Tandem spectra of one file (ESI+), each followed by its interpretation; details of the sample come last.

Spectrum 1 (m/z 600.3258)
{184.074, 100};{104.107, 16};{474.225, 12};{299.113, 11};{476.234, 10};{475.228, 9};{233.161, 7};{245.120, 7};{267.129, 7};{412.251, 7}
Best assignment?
Tentative composition C30H51NO9P+. This scan alone may not settle the call. Confidence 0.78. tR 5.5 min.
Annotated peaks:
104.107 C5H14NO+
474.225 C22H37NO8P+

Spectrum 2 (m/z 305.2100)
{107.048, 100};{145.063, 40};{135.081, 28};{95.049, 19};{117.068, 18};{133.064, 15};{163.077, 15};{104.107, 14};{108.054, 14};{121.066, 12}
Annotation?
Tentative composition C19H29O3+. Confidence 0.61. tR 6.9 min.
Annotated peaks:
95.049 C6H7O+
107.048 C7H7O+
117.068 C9H9+
121.066 C8H9O+
133.064 C9H9O+
135.081 C9H11O+
163.077 C10H11O2+

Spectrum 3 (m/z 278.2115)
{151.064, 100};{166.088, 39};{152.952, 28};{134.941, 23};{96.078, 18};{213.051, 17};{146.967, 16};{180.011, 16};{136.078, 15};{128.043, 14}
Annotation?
Tentatively 2-Ethylhexyl 4-(dimethylamino)benzoate, CCCCC(CC)COC(=O)c1ccc(N(C)C)cc1 (C17H27NO2, [M+H]+). Some main peaks are unassigned, so the spectrum may be mixed. tR 2.9 min.

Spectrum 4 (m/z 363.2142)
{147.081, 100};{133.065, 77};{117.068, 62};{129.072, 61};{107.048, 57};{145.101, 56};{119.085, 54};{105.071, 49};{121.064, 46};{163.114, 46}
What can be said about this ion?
Tentative composition C21H31O5+. Confidence 0.59. tR 6.5 min.
Annotated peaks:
105.071 C8H9+
107.048 C7H7O+
117.068 C9H9+
119.085 C9H11+
121.064 C8H9O+
129.072 C10H9+
133.065 C9H9O+
145.101 C11H13+
147.081 C10H11O+

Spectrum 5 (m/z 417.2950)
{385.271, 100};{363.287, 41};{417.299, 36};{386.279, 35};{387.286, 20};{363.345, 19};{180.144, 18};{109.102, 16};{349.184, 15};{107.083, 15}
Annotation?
C24H42NaO4+; most likely C24H42O4 as [M+Na]+. No structure assigned. This scan alone may not settle the call. Confidence 0.70. tR 9.0 min.
Annotated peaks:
109.102 C8H13+
385.271 C23H38NaO3+ (loss of CH4O)
387.286 C23H40NaO3+ (loss of CH2O)
417.299 C24H42NaO4+ precursor

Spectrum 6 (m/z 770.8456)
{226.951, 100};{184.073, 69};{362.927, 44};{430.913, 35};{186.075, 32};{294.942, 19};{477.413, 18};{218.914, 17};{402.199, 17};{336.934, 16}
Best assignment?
Probably not a sample metabolite as such: salt cluster ion, C11H7O18F6Na10+. This scan alone may not settle the call. Confidence 0.81. tR 9.7 min.

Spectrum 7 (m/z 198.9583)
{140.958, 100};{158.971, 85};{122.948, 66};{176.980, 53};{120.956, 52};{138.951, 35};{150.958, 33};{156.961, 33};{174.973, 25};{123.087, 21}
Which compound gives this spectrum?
Reads as inorganic or metal-containing ion. Confidence 0.80. tR 13.6 min.

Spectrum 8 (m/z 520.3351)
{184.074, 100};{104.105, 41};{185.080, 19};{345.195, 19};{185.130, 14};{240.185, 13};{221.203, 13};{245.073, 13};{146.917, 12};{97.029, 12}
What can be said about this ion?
Tentatively the lipid LPC 18:2 (C26H50NO7P, [M+H]+). Confidence 0.58. tR 6.1 min.
Annotated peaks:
97.029 C5H5O2+
185.130 C14H17+

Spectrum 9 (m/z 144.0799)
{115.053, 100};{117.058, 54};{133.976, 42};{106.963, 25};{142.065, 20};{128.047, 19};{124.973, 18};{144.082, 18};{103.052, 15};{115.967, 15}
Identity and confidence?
Composition C10H10N+; not identified further. tR 1.8 min.

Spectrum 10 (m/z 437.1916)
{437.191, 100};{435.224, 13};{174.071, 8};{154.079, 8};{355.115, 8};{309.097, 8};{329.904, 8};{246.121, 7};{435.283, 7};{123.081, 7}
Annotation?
Tentative composition C24H30NaO6+. This ion alone may not settle the call. tR 5.7 min.

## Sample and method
Source: Acropora yongei
Acquired on: maXis
Material: coral tissue extract
Method: C18 UPLC, positive ESI, maXis Q-TOF
Extract: 70% methanol
Data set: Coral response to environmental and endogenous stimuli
